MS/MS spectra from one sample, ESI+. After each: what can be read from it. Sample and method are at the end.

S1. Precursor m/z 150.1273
[91.0537:43] "C7H7+ (C3H9N lost)"
[116.9657:4]
[119.0850:61] "C9H11+ (CH5N lost)"
[132.0438:100]
[150.1270:82] "C10H16N+ precursor"
Annotation: Ion formula C10H16N+; adduct and structure open. Class: Benzene and substituted derivatives. Confidence 1.00. RT = 1.4 min

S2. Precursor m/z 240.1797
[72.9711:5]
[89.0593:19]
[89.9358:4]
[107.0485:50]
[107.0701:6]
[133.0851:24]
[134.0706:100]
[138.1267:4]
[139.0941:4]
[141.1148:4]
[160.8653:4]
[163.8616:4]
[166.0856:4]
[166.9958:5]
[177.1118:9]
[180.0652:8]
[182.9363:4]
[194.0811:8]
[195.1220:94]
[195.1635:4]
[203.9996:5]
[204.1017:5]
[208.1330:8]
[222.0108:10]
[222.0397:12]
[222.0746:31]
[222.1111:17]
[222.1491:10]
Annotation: Ion formula C10H26NO5+; adduct and structure open. A better scan would help confirm this. RT = 1.3 min

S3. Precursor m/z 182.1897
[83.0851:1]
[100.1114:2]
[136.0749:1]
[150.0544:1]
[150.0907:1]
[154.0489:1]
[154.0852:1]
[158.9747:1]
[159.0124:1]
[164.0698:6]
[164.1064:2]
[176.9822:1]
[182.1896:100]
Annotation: Best ion formula, uncertain: C12H24N+. RT = 1.0 min

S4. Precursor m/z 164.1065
[91.0536:1] "C7H7+ (C3H7NO lost)"
[119.0849:1] "C9H11+ (CH3NO lost)"
[136.0753:1] "C8H10NO+ (C2H4 lost)"
[140.0615:1]
[146.0957:1] "C10H12N+ (H2O lost)"
[164.1058:100] "C10H14NO+ precursor"
Annotation: Likely formula C10H13NO ([M+H]+, ion C10H14NO+). Confidence 0.87. RT = 1.0 min.
Possible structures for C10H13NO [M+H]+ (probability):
Formetorex, CC(Cc1ccccc1)NC=O 27%
not listed 73%

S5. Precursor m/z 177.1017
[93.0690:1] "C7H9+ (C3H4N2O lost)"
[105.0691:1] "C8H9+ (C2H4N2O lost)"
[107.0849:1] "C8H11+ (C2H2N2O lost)"
[121.0645:2] "C8H9O+ (C2H4N2 lost)"
[121.0999:1] "C9H13+ (CN2O lost)"
[131.0479:1] "C9H7O+ (CH6N2 lost)"
[131.0841:1]
[133.0635:1] "C9H9O+ (CH4N2 lost)"
[135.0792:2] "C9H11O+ (CH2N2 lost)"
[135.0907:1] "C8H11N2+ (C2H2O lost)"
[135.1161:1]
[148.0858:1]
[149.0220:2]
[149.0585:4]
[149.0695:1] "C8H9N2O+ (C2H4 lost)"
[149.0946:3]
[149.1061:2] "C9H13N2+ (CO lost)"
[159.0430:1]
[159.0544:1]
[159.0792:3]
[159.0907:1] "C10H11N2+ (H2O lost)"
[160.0745:1] "C10H10NO+ (NH3 lost)"
[177.1008:100] "C10H13N2O+ precursor"
Annotation: Best ion formula, uncertain: C10H13N2O+. Confidence 0.59. RT = 1.3 min

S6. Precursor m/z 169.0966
[70.0647:6] "C4H8N+ (C4H5NO2 lost)"
[95.0851:1] "C7H11+ (CH2N2O2 lost)"
[97.0277:1] "C5H5O2+ (C3H8N2 lost)"
[98.0597:2] "C5H8NO+ (C3H5NO lost)"
[99.0433:1] "C5H7O2+ (C3H6N2 lost)"
[109.0281:1] "C6H5O2+ (C2H8N2 lost)"
[109.0642:2] "C7H9O+ (CH4N2O lost)"
[109.0752:1] "C6H9N2+ (C2H4O2 lost)"
[111.0438:1] "C6H7O2+ (C2H6N2 lost)"
[123.0433:1] "C7H7O2+ (CH6N2 lost)"
[123.0799:2]
[124.0747:1] "C7H10NO+ (CH3NO lost)"
[127.0747:1] "C7H11O2+ (CH2N2 lost)"
[137.0697:1] "C7H9N2O+ (CH4O lost)"
[141.0542:2]
[141.0903:1]
[141.1014:2] "C7H13N2O+ (CO lost)"
[151.0385:1]
[151.0744:3]
[151.0857:1] "C8H11N2O+ (H2O lost)"
[152.0699:1] "C8H10NO2+ (NH3 lost)"
[169.0965:100] "C8H13N2O2+ precursor"
Annotation: Likely formula C8H12N2O2 ([M+H]+, ion C8H13N2O2+). Confidence 0.85. RT = 1.1 min.
Possible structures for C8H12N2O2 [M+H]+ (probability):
Cyclo(-Ala-Pro), CC1N=C(O)C2CCCN2C1=O 47%
not listed 53%

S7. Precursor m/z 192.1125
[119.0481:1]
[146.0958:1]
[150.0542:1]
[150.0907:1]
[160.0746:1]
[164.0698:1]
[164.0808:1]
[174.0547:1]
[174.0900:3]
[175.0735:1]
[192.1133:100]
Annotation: Ion formula C10H14N3O+; adduct and structure open. This ion alone may not settle the call. RT = 1.4 min

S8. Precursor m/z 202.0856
[52.0616:1]
[62.0272:1]
[62.0437:1]
[76.9580:1]
[77.8736:1]
[84.0439:1] "C4H6NO+"
[96.0438:14] "C5H6NO+"
[107.0484:17] "C7H7O+ (C5H5NO lost)"
[113.0887:1]
[124.0747:1]
[128.0021:1]
[142.0493:1]
[157.0855:1]
[174.0890:1]
[179.0244:1]
[184.0740:2] "C12H10NO+ (H2O lost)"
[198.2314:1]
[202.0851:100] "C12H12NO2+ precursor"
Annotation: Best ion formula, uncertain: C12H12NO2+. May be an in-source fragment. Confidence 0.79. RT = 1.2 min

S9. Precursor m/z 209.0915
[70.0636:9]
[84.0426:4]
[181.0965:100] "C9H13N2O2+ (CO lost)"
[191.0682:3]
[191.1180:3]
[209.0927:73] "C10H13N2O3+ precursor"
Annotation: Best ion formula, uncertain: C10H13N2O3+. Confidence 0.84. RT = 1.5 min.
Possible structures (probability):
Cyclo(Pro-Glu), O=C(O)CCC1NC(=O)C2CCCN2C1=O as [M+H-H2O]+ 49%
1,7-diazatricyclo[7.3.0.03,7]dodecane-2,6,8-trione, O=C1C2CCC(=O)N2C(=O)C2CCCN12 as [M+H]+ 14%
not listed 37%

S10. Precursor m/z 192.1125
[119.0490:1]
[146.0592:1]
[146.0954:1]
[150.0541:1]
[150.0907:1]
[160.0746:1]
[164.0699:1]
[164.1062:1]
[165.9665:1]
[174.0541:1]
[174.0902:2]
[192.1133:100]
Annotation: Best ion formula, uncertain: C10H14N3O+. This ion alone may not settle the call. RT = 1.2 min

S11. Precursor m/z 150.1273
[91.0536:46] "C7H7+ (C3H9N lost)"
[116.9655:4]
[119.0849:67] "C9H11+ (CH5N lost)"
[132.0437:100]
[150.1270:91] "C10H16N+ precursor"
Annotation: Ion formula C10H16N+; adduct and structure open. Class: Benzene and substituted derivatives. Confidence 1.00. RT = 1.3 min

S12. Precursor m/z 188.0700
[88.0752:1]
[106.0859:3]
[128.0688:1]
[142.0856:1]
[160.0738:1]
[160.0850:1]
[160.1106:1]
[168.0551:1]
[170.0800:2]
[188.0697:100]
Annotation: Small ions: 106.0859 C4H12NO2+. RT = 1.4 min

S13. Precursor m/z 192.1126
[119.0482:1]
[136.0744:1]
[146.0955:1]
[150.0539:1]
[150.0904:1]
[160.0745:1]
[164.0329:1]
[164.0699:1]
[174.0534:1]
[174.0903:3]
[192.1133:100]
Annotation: Best ion formula, uncertain: C10H14N3O+. This ion alone may not settle the call. RT = 1.5 min

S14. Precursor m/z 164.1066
[91.0537:1] "C7H7+ (C3H7NO lost)"
[119.0850:1] "C9H11+ (CH3NO lost)"
[136.0755:1] "C8H10NO+ (C2H4 lost)"
[140.0613:1]
[146.0592:1]
[146.0962:1] "C10H12N+ (H2O lost)"
[164.1062:100] "C10H14NO+ precursor"
Annotation: Likely formula C10H13NO ([M+H]+, ion C10H14NO+). Confidence 0.87. RT = 1.0 min

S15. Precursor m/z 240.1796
[89.0591:28] "C4H9O2+"
[107.0489:7] "C7H7O+"
[107.0702:5] "C4H11O3+"
[126.0907:5]
[133.0852:33]
[134.0706:14]
[151.0958:6] "C6H15O4+ (C4H11NO lost)"
[177.1114:7] "C8H17O4+ (C2H9NO lost)"
[180.0650:4]
[180.1024:3]
[182.1170:4]
[194.1170:4]
[195.1219:100] "C8H19O5+ (C2H7N lost)"
[196.1328:4]
[208.0603:5]
[208.1339:4]
[222.0397:4]
[222.0751:15]
[222.1104:13]
[222.1488:8]
Annotation: Likely formula C10H22O5 ([M+NH4]+, ion C10H26NO5+). Class: Organooxygen compounds. A better scan would help confirm this. Confidence 0.78. RT = 1.5 min.
Possible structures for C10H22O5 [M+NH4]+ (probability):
3,6,9,12-Tetraoxatetradecan-1-ol, CCOCCOCCOCCOCCO 35%
not listed 65%

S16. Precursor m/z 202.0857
[84.0439:2] "C4H6NO+"
[96.0439:30] "C5H6NO+"
[107.0486:39] "C7H7O+ (C5H5NO lost)"
[152.0693:1]
[174.0901:1]
[182.7978:1]
[184.0964:5]
[202.0850:100] "C12H12NO2+ precursor"
Annotation: Best ion formula, uncertain: C12H12NO2+. Confidence 0.83. RT = 1.4 min.
Possible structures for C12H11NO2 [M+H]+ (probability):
1-[(4-hydroxyphenyl)methyl]pyrrole-2-carbaldehyde, O=Cc1cccn1Cc1ccc(O)cc1 10%
4-(pyridin-3-yloxymethyl)phenol, Oc1ccc(COc2cccnc2)cc1 10%
1-[(4-hydroxyphenyl)methyl]pyridin-4-one, O=c1ccn(Cc2ccc(O)cc2)cc1 3%
not listed 77%

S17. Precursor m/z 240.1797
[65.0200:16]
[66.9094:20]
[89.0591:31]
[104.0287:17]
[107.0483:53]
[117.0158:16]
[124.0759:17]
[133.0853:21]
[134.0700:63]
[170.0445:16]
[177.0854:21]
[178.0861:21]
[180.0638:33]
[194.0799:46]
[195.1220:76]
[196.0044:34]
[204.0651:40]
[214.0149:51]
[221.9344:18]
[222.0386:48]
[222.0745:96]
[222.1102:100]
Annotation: Ion formula C10H26NO5+; adduct and structure open. A better scan would help confirm this. RT = 1.1 min

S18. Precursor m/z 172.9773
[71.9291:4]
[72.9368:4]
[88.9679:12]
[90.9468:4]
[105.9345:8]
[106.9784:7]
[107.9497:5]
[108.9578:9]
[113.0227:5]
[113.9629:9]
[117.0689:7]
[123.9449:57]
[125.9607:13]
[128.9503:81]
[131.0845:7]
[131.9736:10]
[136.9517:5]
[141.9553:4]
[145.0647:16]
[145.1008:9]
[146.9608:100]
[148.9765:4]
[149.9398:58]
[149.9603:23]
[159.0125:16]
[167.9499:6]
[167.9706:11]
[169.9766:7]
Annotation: Reads as inorganic or metal-containing ion. Confidence 0.80. RT = 0.8 min

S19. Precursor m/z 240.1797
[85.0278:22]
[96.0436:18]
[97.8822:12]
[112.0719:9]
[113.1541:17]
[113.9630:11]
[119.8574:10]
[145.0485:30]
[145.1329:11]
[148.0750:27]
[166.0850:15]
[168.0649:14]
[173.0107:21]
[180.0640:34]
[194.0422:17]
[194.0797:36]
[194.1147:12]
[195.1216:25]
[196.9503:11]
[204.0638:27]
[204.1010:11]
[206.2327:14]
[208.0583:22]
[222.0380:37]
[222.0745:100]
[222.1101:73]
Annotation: Ion formula C10H26NO5+; adduct and structure open. A better scan would help confirm this. RT = 0.9 min

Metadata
Source given for the study: environmental samples
Mass spectrometer: LTQ Orbitrap Elite
Study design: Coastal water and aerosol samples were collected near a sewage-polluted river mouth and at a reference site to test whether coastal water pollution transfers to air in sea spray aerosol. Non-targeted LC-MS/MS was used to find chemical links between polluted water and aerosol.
Sample: material: sea spray aerosol on filter
Study: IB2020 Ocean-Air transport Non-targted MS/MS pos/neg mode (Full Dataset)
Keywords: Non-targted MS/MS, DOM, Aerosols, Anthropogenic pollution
